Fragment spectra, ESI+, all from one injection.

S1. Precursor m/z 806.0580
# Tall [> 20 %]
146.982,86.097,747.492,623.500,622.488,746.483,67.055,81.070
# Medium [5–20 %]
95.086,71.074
Fragments with one fitting formula: 95.086 C7H11+, 86.097 C5H12N+, 81.070 C6H9+, 67.055 C5H7+. Commonly read as 86.097 (leucine or isoleucine immonium), though other structures fit. No formula scored well. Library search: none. The spectrum may be mixed. Eluted at 536 s. CE 40.

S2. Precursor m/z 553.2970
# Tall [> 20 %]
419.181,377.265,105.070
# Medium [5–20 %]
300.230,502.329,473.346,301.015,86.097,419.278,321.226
Precursor loses C6H8O6 to 377.265. Fragments with one fitting formula: 105.070 C8H9+, 86.097 C5H12N+. No formula scored well. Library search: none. The spectrum may be mixed. Eluted at 535 s. CE 40.

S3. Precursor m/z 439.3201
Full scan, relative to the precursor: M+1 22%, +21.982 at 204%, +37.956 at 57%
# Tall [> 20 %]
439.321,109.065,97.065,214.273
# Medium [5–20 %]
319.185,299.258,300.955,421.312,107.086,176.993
Tentative composition C29H43O3+. Eluted at 534 s. CE 40.
Peak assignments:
m/z 97.065 C6H9O+
m/z 107.086 C8H11+
m/z 109.065 C7H9O+
m/z 299.258 C18H35O3+
m/z 421.312 C29H41O2+ (H2O lost)
m/z 439.321 precursor

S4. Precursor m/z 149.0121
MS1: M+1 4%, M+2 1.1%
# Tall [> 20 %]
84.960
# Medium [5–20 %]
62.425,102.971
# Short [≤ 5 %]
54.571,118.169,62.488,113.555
Probably not a sample metabolite as such: calcium adduct ion, CaC3H9O4+. A better scan would help confirm this. Eluted at 535 s. CE 40.

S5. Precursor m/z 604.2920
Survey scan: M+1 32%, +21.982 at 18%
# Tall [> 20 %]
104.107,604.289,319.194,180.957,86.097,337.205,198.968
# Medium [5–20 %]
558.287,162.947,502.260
Precursor loses CH2O2 to 558.287. Fragments with one fitting formula: 104.107 C5H14NO+, 86.097 C5H12N+. Commonly read as 104.107 (choline), 86.097 (leucine or isoleucine immonium), though other structures fit. No formula scored well. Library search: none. Eluted at 536 s. CE 40.

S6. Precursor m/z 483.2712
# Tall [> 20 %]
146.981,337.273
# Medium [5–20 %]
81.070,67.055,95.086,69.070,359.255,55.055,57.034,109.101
Fragments with one fitting formula: 109.101 C8H13+, 95.086 C7H11+, 81.070 C6H9+, 69.070 C5H9+, 67.055 C5H7+, 57.034 C3H5O+, 55.055 C4H7+. No formula scored well. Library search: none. The spectrum may be mixed. Eluted at 536 s. CE 40.

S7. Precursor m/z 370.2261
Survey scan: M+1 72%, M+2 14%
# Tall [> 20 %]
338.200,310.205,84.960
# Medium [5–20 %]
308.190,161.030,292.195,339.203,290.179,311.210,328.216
Precursor loses CH4O to 338.200, C2H4O2 to 310.205. No formula scored well. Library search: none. Eluted at 535 s. CE 40.

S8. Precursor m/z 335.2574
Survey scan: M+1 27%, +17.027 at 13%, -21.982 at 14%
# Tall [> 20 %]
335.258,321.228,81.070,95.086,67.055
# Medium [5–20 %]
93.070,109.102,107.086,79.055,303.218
Composition C21H35O3+; not identified further. A better scan would help confirm this. Eluted at 535 s. CE 40.
Peak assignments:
m/z 67.055 C5H7+
m/z 79.055 C6H7+
m/z 81.070 C6H9+
m/z 93.070 C7H9+
m/z 95.086 C7H11+
m/z 107.086 C8H11+
m/z 109.102 C8H13+
m/z 335.258 precursor

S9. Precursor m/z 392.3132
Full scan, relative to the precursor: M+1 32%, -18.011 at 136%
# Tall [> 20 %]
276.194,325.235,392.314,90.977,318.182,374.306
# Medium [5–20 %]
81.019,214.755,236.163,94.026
No formula scored well. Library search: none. Eluted at 534 s. CE 40.

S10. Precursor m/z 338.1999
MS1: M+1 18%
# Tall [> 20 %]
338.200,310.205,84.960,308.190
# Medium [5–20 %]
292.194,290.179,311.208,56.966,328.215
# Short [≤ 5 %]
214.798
Precursor loses CO to 310.205, CH2O to 308.190, CH2O2 to 292.194. No formula scored well. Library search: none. Eluted at 534 s. CE 40.

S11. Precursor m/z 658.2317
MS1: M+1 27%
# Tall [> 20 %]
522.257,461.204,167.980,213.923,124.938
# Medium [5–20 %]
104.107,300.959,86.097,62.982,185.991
Fragments with one fitting formula: 104.107 C5H14NO+, 86.097 C5H12N+. No formula scored well. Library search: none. Eluted at 536 s. CE 40.

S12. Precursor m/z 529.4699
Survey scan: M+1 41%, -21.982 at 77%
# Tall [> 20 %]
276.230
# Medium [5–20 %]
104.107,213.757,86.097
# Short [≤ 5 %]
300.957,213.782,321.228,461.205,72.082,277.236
Tentative composition C32H62N2NaO2+. This ion alone may not settle the call. Eluted at 536 s. CE 40.
Peak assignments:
m/z 86.097 C5H12N+
m/z 104.107 C5H14NO+
m/z 276.230 C16H31NNaO+

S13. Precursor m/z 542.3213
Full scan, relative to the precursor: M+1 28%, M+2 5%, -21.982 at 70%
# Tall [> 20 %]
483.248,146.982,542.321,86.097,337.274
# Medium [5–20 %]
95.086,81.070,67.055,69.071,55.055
Likely the lipid LPC 18:2 (C26H50NO7P, [M+Na]+). Eluted at 535 s. CE 40.
Peak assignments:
m/z 55.055 C4H7+
m/z 67.055 C5H7+
m/z 69.071 C5H9+
m/z 81.070 C6H9+
m/z 86.097 C5H12N+
m/z 95.086 C7H11+
m/z 146.982 C2H5NaO4P+
m/z 337.274 C21H37O3+
m/z 483.248 C23H41NaO7P+ (C3H9N lost)
m/z 542.321 precursor

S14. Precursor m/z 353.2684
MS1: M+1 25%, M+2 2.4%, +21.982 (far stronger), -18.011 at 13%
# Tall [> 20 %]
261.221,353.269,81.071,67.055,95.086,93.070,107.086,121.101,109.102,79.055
A weak lead: MG 18:3, C21H36O4, [M+H]+. Eluted at 536 s. CE 40.
Peak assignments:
m/z 67.055 C5H7+
m/z 79.055 C6H7+
m/z 81.071 C6H9+
m/z 93.070 C7H9+
m/z 95.086 C7H11+
m/z 107.086 C8H11+
m/z 109.102 C8H13+
m/z 121.101 C9H13+
m/z 261.221 C18H29O+ (C3H8O3 lost)
m/z 353.269 precursor

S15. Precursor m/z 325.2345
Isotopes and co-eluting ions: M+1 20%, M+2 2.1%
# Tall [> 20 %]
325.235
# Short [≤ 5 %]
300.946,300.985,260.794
Composition C17H34NaO4+; not identified further. This ion alone may not settle the call. Eluted at 536 s. CE 40.

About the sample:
Source: Triticum aestivum
MS platform: Thermo Q Exactive HF-X Orbitrap
Extract: 80% methanol
Method: positive polarity, C18
Material: grain
Strain: Zhoumai 22
Run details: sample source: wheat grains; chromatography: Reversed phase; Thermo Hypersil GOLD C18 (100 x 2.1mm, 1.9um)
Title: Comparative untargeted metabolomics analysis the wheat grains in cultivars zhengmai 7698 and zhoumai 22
